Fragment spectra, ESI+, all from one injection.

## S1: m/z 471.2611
227.1280:999[C12H19O4+] 453.2485:608[C24H37O8+ (loss of H2O)] 245.1377:323[C12H21O5+] 228.1323:230 283.1511:165[C15H23O5+] 454.2530:155 163.1113:134[C11H15O+] 189.1106:116[C9H17O4+] 137.1328:95[C10H17+] 209.1192:91 181.1198:87 453.3362:63 125.0954:62[C8H13O+] 99.0439:49[C5H7O2+] 471.2679:48 246.1408:43 455.2668:42 284.1524:42 229.1366:41 109.1004:41[C8H13+] 435.2776:40 97.1027:38
Annotation: Tentative composition C24H39O9+. Estimated probability 0.61. Eluted at 5.0 min.

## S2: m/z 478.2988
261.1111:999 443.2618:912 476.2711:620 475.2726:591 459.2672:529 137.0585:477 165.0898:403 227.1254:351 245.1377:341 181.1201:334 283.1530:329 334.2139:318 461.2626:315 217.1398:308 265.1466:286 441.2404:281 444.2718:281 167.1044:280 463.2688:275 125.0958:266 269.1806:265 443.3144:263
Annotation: Neutral losses: H2O + NH3 to 443.2618. Eluted at 4.4 min.

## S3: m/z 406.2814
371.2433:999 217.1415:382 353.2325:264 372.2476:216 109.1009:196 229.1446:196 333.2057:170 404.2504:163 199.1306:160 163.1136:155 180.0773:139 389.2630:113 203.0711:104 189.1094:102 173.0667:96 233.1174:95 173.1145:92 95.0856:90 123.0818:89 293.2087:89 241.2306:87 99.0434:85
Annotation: Ranked ion formulas (unconfirmed): C20H40NO7+ (score 0.18, explains 61%). Neutral losses: H2O + NH3 to 371.2433. Small ions: 109.1009 C8H13+, 95.0856 C7H11+. Eluted at 4.7 min.

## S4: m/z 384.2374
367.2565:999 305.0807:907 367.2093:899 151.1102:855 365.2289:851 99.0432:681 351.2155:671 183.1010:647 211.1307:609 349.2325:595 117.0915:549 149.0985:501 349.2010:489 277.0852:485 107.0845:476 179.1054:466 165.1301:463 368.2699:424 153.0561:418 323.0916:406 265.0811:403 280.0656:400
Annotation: Tentative composition C20H34NO6+. Eluted at 4.5 min.

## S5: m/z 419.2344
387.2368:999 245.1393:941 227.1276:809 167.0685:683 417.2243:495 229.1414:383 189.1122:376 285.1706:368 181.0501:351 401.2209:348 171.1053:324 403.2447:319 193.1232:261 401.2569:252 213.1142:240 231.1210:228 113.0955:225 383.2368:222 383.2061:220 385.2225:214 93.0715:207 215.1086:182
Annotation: Neutral losses: H2O to 401.2209. Eluted at 4.4 min.

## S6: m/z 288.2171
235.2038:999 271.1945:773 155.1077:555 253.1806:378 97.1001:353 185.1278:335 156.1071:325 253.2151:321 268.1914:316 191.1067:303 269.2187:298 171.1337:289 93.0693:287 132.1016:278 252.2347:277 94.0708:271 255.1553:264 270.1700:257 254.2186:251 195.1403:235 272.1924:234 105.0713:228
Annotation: Tentative composition C15H30NO4+. Much of the strong signal is not assigned to this ion. Eluted at 4.6 min.

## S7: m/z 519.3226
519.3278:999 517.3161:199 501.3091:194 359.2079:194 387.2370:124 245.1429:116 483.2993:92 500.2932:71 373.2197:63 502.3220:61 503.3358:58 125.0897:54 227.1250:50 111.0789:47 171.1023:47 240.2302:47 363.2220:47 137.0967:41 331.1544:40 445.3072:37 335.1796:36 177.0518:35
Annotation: Neutral losses: H2O to 501.3091, 2 H2O to 483.2993. Small ions: 137.0967 C9H13O+. Eluted at 4.9 min.

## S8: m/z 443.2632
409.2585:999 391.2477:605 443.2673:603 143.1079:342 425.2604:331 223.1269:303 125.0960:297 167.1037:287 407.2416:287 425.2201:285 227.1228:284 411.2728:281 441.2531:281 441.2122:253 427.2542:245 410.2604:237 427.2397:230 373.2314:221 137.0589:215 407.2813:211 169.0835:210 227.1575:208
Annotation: Neutral losses: 2 H2O to 407.2416. Eluted at 4.4 min.

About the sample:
Source given for the study: Homo sapiens
Acquired on: maXis
Preparation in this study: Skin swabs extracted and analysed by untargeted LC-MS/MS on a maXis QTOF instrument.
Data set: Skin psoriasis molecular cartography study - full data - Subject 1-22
Tags: Skin, Psoriasis
